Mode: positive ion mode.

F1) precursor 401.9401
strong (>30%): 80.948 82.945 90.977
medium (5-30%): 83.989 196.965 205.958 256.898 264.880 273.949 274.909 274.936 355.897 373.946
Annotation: Likely inorganic or metal-containing ion. (p = 0.65). Observed at 36 s.

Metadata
Source given for the study: environmental samples
Mass spectrometer: Q Exactive
Extract: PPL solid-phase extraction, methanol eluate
Setting: dark incubation experiment
Material: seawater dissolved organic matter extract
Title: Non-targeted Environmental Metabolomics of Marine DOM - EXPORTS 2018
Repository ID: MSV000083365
